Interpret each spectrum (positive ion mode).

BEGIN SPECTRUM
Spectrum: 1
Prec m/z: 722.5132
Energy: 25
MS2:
359.2589 Th / 100 "C23H35O3+"
364.2613 Th / 48
END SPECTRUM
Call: The ion is C41H73NO7P+. Likely class: Glycerophospholipids. A better scan would help confirm this. The spectrum may be mixed. Eluted at 8.5 min.

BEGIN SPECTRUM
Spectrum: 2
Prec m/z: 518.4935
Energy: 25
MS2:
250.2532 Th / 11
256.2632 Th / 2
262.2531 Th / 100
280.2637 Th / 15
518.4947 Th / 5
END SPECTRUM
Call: The ion is C34H64NO2+. Eluted at 8.5 min.

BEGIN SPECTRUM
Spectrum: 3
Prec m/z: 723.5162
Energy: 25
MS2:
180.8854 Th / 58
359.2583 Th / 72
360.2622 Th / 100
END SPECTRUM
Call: The ion is C41H73NO7P+. The selected precursor is its M+1 isotope peak. The spectrum may be mixed. Eluted at 8.5 min.

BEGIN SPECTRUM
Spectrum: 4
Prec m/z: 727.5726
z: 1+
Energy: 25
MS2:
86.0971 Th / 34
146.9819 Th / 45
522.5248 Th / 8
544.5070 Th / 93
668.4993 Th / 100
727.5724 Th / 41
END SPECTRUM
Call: The ion is C39H81N2NaO6P+. Eluted at 8.5 min.

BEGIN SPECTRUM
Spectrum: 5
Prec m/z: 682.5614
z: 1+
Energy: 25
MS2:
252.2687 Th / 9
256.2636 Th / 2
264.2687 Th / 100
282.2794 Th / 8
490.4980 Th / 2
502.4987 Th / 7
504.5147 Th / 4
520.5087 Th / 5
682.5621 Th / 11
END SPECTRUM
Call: The ion is C40H76NO7+. Eluted at 8.5 min.

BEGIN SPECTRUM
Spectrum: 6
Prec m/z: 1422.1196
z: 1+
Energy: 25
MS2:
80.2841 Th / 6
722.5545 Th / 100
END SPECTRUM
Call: The ion is C80H154N2NaO16+. This ion alone may not settle the call. Some main peaks are unassigned, so the spectrum may be mixed. Eluted at 8.5 min.

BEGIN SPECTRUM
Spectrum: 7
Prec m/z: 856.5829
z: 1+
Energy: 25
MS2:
81.0706 Th / 2
86.0971 Th / 35 "C5H12N+"
146.9819 Th / 80 "C2H5NaO4P+"
184.0733 Th / 3
467.2514 Th / 2
515.2531 Th / 2
651.5344 Th / 17
673.5177 Th / 100 "C36H75NaO7P+"
769.4683 Th / 5
797.5102 Th / 39
856.5857 Th / 39 "C48H84NNaO8P+ precursor"
END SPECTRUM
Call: Tentatively the lipid PC 40:6 (C48H84NO8P, [M+Na]+). Eluted at 8.6 min.

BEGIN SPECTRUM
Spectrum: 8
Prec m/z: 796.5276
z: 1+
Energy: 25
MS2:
81.9390 Th / 2
86.0971 Th / 45 "C5H12N+"
124.9996 Th / 3
146.9820 Th / 17
162.9559 Th / 93 "C2H5KO4P+"
184.0736 Th / 100
485.9750 Th / 2
523.4713 Th / 3
544.5086 Th / 3
545.5143 Th / 16
575.4976 Th / 5
577.4733 Th / 3
610.7815 Th / 2
613.4595 Th / 6
668.4924 Th / 3
669.5069 Th / 25
728.5844 Th / 22
737.4515 Th / 54
746.4139 Th / 2
796.5223 Th / 37 "C42H80KNO8P+ precursor"
END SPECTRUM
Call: Best ion formula, uncertain: C42H80KNO8P+. Eluted at 8.6 min.

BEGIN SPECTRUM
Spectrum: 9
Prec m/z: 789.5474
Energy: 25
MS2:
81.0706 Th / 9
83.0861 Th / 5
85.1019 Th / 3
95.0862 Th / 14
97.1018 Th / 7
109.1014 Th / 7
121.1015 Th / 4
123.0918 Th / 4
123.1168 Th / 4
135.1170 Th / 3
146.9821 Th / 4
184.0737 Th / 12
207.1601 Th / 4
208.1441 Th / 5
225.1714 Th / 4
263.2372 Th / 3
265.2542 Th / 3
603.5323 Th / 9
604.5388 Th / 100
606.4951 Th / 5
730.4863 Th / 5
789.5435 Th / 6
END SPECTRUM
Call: Lipid PS 36:2 (C42H78NO10P, [M+H]+); chains and positions are not fixed. The selected precursor is its M+1 isotope peak. Eluted at 8.6 min.

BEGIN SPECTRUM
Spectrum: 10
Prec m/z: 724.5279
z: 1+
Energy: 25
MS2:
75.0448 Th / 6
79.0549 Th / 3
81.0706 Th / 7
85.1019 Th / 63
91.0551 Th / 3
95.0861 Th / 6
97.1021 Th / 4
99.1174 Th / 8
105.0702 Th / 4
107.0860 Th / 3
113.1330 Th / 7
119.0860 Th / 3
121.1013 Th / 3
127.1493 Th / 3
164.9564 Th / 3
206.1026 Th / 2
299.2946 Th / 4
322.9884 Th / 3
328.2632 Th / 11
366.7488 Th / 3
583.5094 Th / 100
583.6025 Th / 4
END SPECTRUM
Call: The ion is C41H75NO7P+. Eluted at 8.6 min.

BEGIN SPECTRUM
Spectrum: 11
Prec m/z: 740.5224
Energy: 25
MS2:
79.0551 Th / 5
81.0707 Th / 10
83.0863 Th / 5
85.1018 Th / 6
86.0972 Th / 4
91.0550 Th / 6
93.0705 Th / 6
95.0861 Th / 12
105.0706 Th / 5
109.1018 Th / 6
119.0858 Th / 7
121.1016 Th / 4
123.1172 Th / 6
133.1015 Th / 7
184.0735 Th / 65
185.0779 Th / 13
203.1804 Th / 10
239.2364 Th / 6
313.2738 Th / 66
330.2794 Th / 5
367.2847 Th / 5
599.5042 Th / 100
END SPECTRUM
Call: The ion is C41H75NO8P+. Eluted at 8.6 min.

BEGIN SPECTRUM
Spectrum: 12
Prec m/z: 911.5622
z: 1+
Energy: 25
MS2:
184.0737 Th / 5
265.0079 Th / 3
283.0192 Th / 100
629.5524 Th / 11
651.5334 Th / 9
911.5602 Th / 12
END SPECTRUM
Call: The ion is C47H85NaO13P+. Eluted at 8.6 min.

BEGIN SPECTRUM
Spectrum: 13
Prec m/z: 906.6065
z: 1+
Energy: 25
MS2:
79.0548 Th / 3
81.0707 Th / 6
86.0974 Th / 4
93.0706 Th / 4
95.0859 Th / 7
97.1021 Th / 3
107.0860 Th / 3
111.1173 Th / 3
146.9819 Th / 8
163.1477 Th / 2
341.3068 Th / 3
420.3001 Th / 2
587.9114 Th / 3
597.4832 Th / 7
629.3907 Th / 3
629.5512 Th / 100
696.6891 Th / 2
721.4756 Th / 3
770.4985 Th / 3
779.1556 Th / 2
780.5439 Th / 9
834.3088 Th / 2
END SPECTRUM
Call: The ion is C47H89NO13P+. Eluted at 8.7 min.

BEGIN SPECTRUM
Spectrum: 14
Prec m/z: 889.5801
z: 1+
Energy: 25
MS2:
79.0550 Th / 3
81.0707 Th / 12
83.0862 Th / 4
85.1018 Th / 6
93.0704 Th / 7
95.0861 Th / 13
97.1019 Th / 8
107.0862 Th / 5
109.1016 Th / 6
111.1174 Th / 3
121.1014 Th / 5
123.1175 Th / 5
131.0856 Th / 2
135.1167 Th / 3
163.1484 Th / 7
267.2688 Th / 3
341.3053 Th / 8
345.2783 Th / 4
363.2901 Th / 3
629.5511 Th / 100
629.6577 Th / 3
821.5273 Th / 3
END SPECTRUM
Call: The ion is C47H86O13P+. Eluted at 8.7 min.

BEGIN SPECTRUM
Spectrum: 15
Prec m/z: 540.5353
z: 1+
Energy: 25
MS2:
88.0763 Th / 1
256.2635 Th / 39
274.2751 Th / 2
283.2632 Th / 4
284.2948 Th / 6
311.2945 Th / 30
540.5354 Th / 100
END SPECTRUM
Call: The ion is C34H70NO3+. Eluted at 8.7 min.

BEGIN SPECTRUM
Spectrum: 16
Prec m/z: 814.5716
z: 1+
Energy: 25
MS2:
83.9446 Th / 5
85.1019 Th / 11 "C6H13+"
86.0971 Th / 34 "C5H12N+"
120.9668 Th / 3
146.9820 Th / 40 "C2H5NaO4P+"
164.0086 Th / 3
184.0737 Th / 5
609.5256 Th / 9
629.5468 Th / 5
631.4056 Th / 3
631.5084 Th / 54
673.5178 Th / 3
755.3591 Th / 2
755.4996 Th / 100
755.6434 Th / 3
814.5733 Th / 30 "C46H82NNaO7P+ precursor"
END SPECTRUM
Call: The ion is C46H82NNaO7P+. Likely class: Glycerophospholipids. Eluted at 8.7 min.

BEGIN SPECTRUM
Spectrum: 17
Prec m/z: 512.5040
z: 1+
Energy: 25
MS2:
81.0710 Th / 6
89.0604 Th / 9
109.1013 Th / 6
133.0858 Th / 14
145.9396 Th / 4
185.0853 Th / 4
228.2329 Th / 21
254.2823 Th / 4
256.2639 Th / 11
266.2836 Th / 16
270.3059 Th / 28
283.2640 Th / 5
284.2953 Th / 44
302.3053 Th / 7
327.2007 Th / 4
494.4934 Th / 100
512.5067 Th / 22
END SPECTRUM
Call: Tentatively the lipid Cer 32:0;O2 (C32H65NO3, [M+H]+). Eluted at 8.7 min.

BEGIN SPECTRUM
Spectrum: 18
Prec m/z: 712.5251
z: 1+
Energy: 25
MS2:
81.0705 Th / 8 "C6H9+"
83.0864 Th / 5 "C6H11+"
85.1021 Th / 4
86.0971 Th / 42 "C5H12N+"
95.0863 Th / 8 "C7H11+"
97.0654 Th / 4 "C6H9O+"
97.1018 Th / 4 "C7H13+"
109.1011 Th / 6 "C8H13+"
111.1169 Th / 4
121.1017 Th / 5 "C9H13+"
135.1170 Th / 5 "C10H15+"
146.9820 Th / 100 "C2H5NaO4P+"
164.0085 Th / 10 "C2H8NNaO4P+"
279.2677 Th / 26 "C17H36NaO+"
366.4005 Th / 3
507.4774 Th / 20 "C31H64NaO3+"
529.4583 Th / 11
571.4722 Th / 6
653.3458 Th / 4
653.4531 Th / 93 "C35H67NaO7P+"
669.4424 Th / 4
712.5250 Th / 49 "C38H76NNaO7P+ precursor"
END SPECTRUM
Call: Probably PC O-30:1, C38H76NO7P, as [M+Na]+. Eluted at 8.8 min.

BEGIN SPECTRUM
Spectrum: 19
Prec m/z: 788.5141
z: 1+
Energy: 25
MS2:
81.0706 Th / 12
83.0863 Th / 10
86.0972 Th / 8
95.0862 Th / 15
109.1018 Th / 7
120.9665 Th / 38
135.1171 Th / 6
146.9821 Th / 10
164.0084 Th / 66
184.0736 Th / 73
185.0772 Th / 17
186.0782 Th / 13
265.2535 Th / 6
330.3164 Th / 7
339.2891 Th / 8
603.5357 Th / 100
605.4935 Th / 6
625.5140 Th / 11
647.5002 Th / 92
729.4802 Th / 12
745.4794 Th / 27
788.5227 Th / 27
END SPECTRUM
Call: Fragments with one fitting formula: 135.1171 C10H15+, 109.1018 C8H13+, 95.0862 C7H11+, 86.0972 C5H12N+, 83.0863 C6H11+, 81.0706 C6H9+. Eluted at 8.8 min.

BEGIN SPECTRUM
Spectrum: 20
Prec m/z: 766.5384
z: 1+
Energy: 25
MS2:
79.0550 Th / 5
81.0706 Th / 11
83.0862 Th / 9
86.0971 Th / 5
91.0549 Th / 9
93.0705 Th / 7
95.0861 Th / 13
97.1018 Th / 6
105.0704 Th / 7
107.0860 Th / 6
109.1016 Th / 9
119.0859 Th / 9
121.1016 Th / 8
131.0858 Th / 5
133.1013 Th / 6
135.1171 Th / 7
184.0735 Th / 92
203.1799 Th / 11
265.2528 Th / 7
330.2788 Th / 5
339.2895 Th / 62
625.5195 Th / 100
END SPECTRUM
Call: The ion is C43H77NO8P+. Eluted at 8.8 min.

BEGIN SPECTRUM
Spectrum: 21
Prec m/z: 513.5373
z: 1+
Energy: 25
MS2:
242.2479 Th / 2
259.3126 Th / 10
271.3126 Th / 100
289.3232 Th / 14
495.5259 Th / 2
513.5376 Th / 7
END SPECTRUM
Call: Candidate ion formulas, none certain: C32H69N2O2+ (60% of fragment height). Eluted at 8.9 min.

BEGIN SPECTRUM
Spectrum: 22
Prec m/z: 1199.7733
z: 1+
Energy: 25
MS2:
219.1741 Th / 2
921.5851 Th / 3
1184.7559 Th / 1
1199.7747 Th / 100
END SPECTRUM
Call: Best ion formula, uncertain: C73H108NaO12+. Eluted at 8.9 min.

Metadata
Sample origin: Homo sapiens
MS platform: Thermo Q Exactive Orbitrap
This injection: blank or medium control
Run details: genotype: control shRNA (shNC); method: positive ion mode; material: renal cancer cells; extract: methanol-chloroform lipid extraction; strain: RCC4; medium: DMEM with 10% fetal bovine serum
Title: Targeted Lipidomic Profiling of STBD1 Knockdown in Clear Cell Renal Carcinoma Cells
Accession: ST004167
